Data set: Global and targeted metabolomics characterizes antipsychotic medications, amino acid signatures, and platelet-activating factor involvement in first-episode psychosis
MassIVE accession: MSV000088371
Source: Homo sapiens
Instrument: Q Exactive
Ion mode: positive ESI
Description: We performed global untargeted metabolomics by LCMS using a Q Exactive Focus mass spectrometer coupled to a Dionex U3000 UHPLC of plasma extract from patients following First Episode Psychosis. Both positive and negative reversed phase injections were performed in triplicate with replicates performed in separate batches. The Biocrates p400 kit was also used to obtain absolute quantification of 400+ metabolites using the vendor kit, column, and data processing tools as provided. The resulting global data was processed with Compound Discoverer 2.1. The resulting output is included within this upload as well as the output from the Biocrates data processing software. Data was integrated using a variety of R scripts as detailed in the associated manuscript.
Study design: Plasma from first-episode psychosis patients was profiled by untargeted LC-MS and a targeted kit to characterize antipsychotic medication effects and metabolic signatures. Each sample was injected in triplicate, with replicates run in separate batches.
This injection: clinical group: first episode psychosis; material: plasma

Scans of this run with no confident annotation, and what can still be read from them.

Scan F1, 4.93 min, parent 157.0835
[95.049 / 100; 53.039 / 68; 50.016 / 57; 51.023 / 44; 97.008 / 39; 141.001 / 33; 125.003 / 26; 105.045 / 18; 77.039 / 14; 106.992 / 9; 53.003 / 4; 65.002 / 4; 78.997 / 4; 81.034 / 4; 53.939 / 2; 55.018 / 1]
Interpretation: Tentative composition C6H14NaO3+. The call may need more than this one scan.

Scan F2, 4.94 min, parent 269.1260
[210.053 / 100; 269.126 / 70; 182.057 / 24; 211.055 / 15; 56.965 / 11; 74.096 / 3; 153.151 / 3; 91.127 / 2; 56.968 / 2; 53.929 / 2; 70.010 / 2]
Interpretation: Likely Hypaphorine, C[N+](C)(C)C(Cc1c[nH]c2ccccc12)C(=O)O (C14H18N2O2, [M+Na]+). Confidence 0.80.
Assigned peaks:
- 269.126: C14H18N2NaO2+ precursor
- 210.053: C11H9NNaO2+
- 182.057: C10H9NNaO+
Chance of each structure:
- Hypaphorine, C[N+](C)(C)C(Cc1c[nH]c2ccccc12)C(=O)O as [M+Na]+, p=0.80
- 3-(1H-indol-3-yl)-2-(propylamino)propanoic acid, CCCNC(Cc1c[nH]c2ccccc12)C(=O)O as [M+Na]+, p=0.07
- not listed, p=0.13

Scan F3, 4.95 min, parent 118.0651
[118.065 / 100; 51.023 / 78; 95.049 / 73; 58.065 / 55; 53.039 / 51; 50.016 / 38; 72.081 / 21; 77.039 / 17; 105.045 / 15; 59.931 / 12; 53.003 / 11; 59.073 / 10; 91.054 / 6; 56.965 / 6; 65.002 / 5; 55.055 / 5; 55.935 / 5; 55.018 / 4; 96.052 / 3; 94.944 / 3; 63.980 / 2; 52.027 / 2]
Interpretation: Composition C8H8N+; not identified further.

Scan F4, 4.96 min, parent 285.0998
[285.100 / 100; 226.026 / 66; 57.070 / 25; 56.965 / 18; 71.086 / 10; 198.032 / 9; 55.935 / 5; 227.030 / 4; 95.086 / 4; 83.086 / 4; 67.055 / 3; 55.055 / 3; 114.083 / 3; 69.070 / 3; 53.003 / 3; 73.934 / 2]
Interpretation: Tentative composition C14H18KN2O2+. Another ion of the same compound would help confirm this. Confidence 0.75.
Assigned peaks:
- 285.100: C14H18KN2O2+ precursor
- 226.026: C11H9KNO2+
- 198.032: C10H9KNO+
- 95.086: C7H11+
- 83.086: C6H11+
- 71.086: C5H11+
- 69.070: C5H9+
- 67.055: C5H7+
- 57.070: C4H9+
- 55.055: C4H7+
- 53.003: C3HO+

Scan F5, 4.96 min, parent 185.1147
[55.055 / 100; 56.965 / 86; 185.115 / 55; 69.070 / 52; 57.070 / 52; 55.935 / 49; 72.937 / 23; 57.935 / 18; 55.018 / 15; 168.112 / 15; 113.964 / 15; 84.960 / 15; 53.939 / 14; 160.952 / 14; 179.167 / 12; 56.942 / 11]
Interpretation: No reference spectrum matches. Formula: undetermined. Small ions: 57.070 C4H9+.

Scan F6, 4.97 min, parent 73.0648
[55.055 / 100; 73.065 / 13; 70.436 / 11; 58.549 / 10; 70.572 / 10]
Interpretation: Ion C4H9O+, likely [M+H]+ of C4H8O; structure open. This scan alone may not settle the call. Confidence 0.82.
Assigned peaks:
- 73.065: C4H9O+ precursor
- 55.055: C4H7+
Chance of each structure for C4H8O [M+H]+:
- Butanal, CCCC=O, p=0.16
- 2-methylpropanal, CC(C)C=O, p=0.08
- Butanone, CCC(C)=O, p=0.06
- Cyclobutanol, OC1CCC1, p=0.05
- Tetrahydrofuran, C1CCOC1, p=0.03
- not listed, p=0.62

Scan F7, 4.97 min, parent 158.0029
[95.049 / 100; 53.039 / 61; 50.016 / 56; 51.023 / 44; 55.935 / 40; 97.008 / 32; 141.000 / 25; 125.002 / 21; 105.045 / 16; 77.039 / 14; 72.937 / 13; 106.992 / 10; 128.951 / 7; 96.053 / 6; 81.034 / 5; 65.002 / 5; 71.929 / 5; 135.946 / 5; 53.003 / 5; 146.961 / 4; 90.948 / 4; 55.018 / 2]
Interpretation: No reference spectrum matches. Formula: undetermined. Small ions: 81.034 C5H5O+.

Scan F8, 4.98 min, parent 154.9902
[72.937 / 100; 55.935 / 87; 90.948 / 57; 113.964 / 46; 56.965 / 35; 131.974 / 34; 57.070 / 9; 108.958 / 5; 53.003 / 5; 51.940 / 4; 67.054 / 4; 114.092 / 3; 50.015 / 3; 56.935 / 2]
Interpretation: Likely inorganic or metal-containing ion. Confidence 0.80.
